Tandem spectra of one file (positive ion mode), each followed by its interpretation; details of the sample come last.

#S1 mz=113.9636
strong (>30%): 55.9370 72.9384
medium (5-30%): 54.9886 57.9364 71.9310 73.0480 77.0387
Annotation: Likely inorganic or metal-containing ion. tR 20.0 min.

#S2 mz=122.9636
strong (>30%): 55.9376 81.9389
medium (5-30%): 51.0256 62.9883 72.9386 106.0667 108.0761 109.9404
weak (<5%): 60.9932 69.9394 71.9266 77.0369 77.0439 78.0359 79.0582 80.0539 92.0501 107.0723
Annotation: Likely inorganic or metal-containing ion. tR 20.0 min.

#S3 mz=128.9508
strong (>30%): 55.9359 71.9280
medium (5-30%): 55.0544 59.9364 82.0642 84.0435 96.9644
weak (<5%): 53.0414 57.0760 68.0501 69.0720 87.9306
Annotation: Likely inorganic or metal-containing ion. tR 20.0 min.

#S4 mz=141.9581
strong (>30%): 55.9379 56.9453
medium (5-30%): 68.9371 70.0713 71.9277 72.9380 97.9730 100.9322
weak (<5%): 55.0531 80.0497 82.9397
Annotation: Likely inorganic or metal-containing ion. tR 20.0 min.

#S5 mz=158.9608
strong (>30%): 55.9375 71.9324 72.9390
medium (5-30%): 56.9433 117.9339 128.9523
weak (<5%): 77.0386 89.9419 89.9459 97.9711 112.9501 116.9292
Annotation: Likely inorganic or metal-containing ion. tR 20.0 min.

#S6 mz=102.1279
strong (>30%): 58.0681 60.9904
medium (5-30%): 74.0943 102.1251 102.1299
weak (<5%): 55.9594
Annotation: Ion formula probably C6H16N+. Much of the strong signal is not assigned to this ion. tR 20.0 min.

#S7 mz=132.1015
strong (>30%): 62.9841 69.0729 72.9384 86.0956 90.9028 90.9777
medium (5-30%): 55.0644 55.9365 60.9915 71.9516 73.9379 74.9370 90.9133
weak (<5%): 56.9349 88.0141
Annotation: Composition C6H14NO2+; not identified further. Much of the strong signal is not assigned to this ion. tR 20.0 min.

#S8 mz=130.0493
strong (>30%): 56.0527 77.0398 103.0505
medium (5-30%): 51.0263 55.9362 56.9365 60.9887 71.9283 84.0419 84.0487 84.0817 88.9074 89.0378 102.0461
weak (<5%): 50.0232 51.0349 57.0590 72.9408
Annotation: Composition C5H8NO3+; not identified further. Much of the strong signal is not assigned to this ion. tR 20.0 min.

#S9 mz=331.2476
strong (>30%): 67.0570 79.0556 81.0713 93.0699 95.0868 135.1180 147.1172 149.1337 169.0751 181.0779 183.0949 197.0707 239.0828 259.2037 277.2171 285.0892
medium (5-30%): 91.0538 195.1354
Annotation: Composition C18H35O5+; not identified further. Much of the strong signal is not assigned to this ion. tR 20.0 min.

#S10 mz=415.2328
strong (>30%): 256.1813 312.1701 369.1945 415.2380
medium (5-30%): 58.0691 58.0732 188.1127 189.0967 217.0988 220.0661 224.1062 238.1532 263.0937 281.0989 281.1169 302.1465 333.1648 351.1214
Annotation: [M+H]+ of C22H30N4O4; a weak lead is Tentoxin, CC(C)CC1NC(=O)C(C)N(C)C(=O)CNC(=O)C(=Cc2ccccc2)N(C)C1=O or something close to it. Class: Carboxylic acids and derivatives. tR 20.0 min.
Structure candidates for C22H30N4O4 [M+H]+, most likely first: Tentoxin, CC(C)CC1NC(=O)C(C)N(C)C(=O)CNC(=O)C(=Cc2ccccc2)N(C)C1=O, p=62%; something else, p=38%
Peak formulas, by exact mass: 415.2380 C22H31N4O4+ precursor; 369.1945 C20H25N4O3+ (C2H6O lost); 312.1701 C18H22N3O2+; 281.1169 C18H17O3+; 256.1813 C16H22N3+; 217.0988 C12H13N2O2+

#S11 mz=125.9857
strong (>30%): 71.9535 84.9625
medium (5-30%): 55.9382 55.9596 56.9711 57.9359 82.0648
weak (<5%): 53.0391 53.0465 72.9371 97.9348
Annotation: Likely inorganic or metal-containing ion. tR 20.0 min.

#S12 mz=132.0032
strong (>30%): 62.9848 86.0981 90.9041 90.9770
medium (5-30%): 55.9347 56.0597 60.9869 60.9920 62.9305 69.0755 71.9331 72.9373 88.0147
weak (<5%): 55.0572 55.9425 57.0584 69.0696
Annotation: Likely inorganic or metal-containing ion. tR 20.0 min.

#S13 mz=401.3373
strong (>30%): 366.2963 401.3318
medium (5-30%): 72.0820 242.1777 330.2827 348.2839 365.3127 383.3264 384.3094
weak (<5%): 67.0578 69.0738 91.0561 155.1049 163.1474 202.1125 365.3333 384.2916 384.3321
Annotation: Losses from the precursor: H2O to 383.3264. By mass alone: 72.0820 C4H10N+. tR 20.0 min.

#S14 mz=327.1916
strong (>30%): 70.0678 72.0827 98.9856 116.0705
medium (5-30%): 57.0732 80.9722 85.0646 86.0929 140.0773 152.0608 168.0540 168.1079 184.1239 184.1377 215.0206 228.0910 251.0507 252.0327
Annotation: By mass alone: 116.0705 C5H10NO2+. tR 20.1 min.

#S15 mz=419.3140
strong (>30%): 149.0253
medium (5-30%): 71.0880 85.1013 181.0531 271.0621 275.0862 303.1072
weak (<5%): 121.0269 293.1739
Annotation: Ion formula probably C26H43O4+. This spectrum alone may not be enough to confirm it. Much of the strong signal is not assigned to this ion. tR 20.1 min.

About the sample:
Source given for the study: vinegar
MS platform: Agilent 5977B,  TripleTOF5600
Material: commercial vinegar
Title: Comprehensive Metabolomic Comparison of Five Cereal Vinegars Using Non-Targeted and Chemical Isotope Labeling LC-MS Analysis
Keywords: GC-MS, LC-MS
